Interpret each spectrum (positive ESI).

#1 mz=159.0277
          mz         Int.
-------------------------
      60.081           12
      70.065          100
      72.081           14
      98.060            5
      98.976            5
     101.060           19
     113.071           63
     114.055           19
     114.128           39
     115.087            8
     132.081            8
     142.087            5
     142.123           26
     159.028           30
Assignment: Ion formula C5H4N4NaO+; adduct and structure open. Possibly formed in the source. Much of the strong signal is not assigned to this ion. It comes off at 24 s.

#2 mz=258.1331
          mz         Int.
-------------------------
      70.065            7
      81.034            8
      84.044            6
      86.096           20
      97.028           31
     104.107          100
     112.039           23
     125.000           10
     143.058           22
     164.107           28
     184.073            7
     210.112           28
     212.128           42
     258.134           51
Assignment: Ion formula C12H20NO5+; adduct and structure open. Class: Carboxylic acids and derivatives. This scan alone may not settle the call. It comes off at 22 s.
Assigned peaks: 70.065: C4H8N+; 81.034: C5H5O+; 84.044: C4H6NO+; 86.096: C5H12N+; 97.028: C5H5O2+; 104.107: C5H14NO+; 112.039: C5H6NO2+; 164.107: C10H14NO+; 210.112: C11H16NO3+; 212.128: C11H18NO3+; 258.134: C12H20NO5+ (precursor)

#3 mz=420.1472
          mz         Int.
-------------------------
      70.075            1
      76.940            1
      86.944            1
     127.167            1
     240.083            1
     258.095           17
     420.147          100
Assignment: Tentative composition C15H27NNaO11+. It comes off at 22 s.
Assigned peaks: 258.095: C9H17NNaO6+; 420.147: C15H27NNaO11+ (precursor)
Possible structures for C15H27NO11 [M+Na]+ (probability): 17% beta-Galp-(1->4)-GlcpNAc-OMe, COC1OC(CO)C(OC2OC(CO)C(O)C(O)C2O)C(O)C1NC(C)=O; 8% COC1OC(CO)C(O)C(OC2OC(CO)C(O)C(O)C2O)C1NC(C)=O; 5% CNC(=O)CC1OC(CO)C(OC2OC(CO)C(O)C(O)C2O)C(O)C1O; 5% CCC(=O)NC1OC(CO)C(OC2OC(CO)C(O)C(O)C2O)C(O)C1O; 65% something else

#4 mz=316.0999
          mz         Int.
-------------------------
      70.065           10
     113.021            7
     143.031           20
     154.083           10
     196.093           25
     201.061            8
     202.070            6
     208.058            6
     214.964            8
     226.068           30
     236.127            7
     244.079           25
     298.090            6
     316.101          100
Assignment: Tentatively N-Acetylmuramic Acid, CC(=O)NC1C(O)OC(CO)C(O)C1OC(C)C(=O)O (C11H19NO8, [M+Na]+). Class: Organooxygen compounds. It comes off at 23 s.
Assigned peaks: 70.065: C4H8N+; 113.021: C3H6NaO3+; 143.031: C4H8NaO4+; 154.083: C6H13NNaO2+; 196.093: C8H15NNaO3+; 201.061: C5H13O8+; 208.058: C8H11NNaO4+; 226.068: C8H13NNaO5+; 244.079: C8H15NNaO6+; 298.090: C11H17NNaO7+; 316.101: C11H19NNaO8+ (precursor)
Possible structures for C11H19NO8 [M+Na]+ (probability): 71% N-Acetylmuramic Acid, CC(=O)NC1C(O)OC(CO)C(O)C1OC(C)C(=O)O; 29% something else

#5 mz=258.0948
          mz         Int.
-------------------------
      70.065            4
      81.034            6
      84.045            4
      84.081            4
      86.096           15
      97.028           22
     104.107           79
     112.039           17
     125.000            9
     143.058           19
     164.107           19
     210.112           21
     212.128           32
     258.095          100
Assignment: [M+Na]+ of C9H17NO6; probably Methyl 2-acetamido-2-deoxy-glucopyranoside, COC1OC(CO)C(O)C(O)C1NC(C)=O or a near isomer. Class: Organooxygen compounds. This ion alone may not settle the call. It comes off at 22 s.
Assigned peaks: 70.065: C4H8N+; 81.034: C5H5O+; 84.045: C4H6NO+; 84.081: C5H10N+; 86.096: C5H12N+; 97.028: C5H5O2+; 104.107: C5H14NO+; 112.039: C5H6NO2+; 258.095: C9H17NNaO6+ (precursor)

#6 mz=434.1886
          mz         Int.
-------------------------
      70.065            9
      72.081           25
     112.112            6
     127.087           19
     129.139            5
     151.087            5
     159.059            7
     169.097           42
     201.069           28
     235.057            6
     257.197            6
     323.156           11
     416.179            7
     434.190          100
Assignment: Likely formula C17H31N5O4S2 ([M+H]+, ion C17H32N5O4S2+). Class: Carboxylic acids and derivatives. It comes off at 24 s.
Assigned peaks: 70.065: C4H8N+; 72.081: C4H10N+; 112.112: C7H14N+; 127.087: C6H11N2O+; 129.139: C7H17N2+; 151.087: C8H11N2O+; 159.059: C6H11N2OS+; 169.097: C8H13N2O2+; 257.197: C12H25N4O2+; 323.156: C12H27N4O2S2+; 416.179: C17H30N5O3S2+; 434.190: C17H32N5O4S2+ (precursor)

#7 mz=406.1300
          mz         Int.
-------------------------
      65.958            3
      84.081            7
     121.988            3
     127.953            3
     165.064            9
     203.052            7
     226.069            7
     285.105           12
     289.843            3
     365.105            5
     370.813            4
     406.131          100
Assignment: Tentative composition C14H25NNaO11+. This scan alone may not settle the call. It comes off at 21 s.
Assigned peaks: 84.081: C5H10N+; 203.052: C6H12NaO6+; 226.069: C8H13NNaO5+; 365.105: C12H22NaO11+; 406.131: C14H25NNaO11+ (precursor)
Possible structures for C14H25NO11 [M+Na]+ (probability): 11% Glycan Lacto-N-biose, CC(=O)NC1C(O)OC(CO)C(O)C1OC1OC(CO)C(O)C(O)C1O; 5% CC(=O)NC1C(CO)OC(O)C(O)C1OC1OC(CO)C(O)C(O)C1O; 4% CC(=O)NC1C(O)OC(CO)C(O)C1OC1(CO)OC(CO)C(O)C1O; 3% GlcNAcbeta1-3Galbeta, CC(=O)NC1C(OC2C(O)C(O)OC(CO)C2O)OC(CO)C(O)C1O; 3% Gal.beta.1-4GlcNAc, CC(=O)NC1C(O)OC(CO)C(OC2OC(CO)C(O)C(O)C2O)C1O; 74% something else

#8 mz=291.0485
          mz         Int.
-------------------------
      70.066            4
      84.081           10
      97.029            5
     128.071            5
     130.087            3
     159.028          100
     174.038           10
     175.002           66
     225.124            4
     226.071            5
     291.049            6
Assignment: Tentatively Deoxyinosine, O=c1[nH]cnc2c1ncn2C1CC(O)C(CO)O1 (C10H12N4O4, [M+K]+). It comes off at 23 s.
Assigned peaks: 70.066: C4H8N+; 84.081: C5H10N+; 97.029: C5H5O2+; 128.071: C6H10NO2+; 291.049: C10H12KN4O4+ (precursor)
Possible structures for C10H12N4O4 [M+K]+ (probability): 61% Deoxyinosine, O=c1[nH]cnc2c1ncn2C1CC(O)C(CO)O1; 39% something else

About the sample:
Species: Rattus
Instrument: Q Exactive
Preparation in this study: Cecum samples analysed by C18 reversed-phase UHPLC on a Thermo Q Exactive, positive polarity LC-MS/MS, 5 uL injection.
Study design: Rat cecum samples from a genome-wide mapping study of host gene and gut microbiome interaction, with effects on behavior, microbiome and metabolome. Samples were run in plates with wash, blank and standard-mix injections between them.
Material: cecum
Method: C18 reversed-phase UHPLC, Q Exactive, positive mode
Title: SEED - Rat Cecum
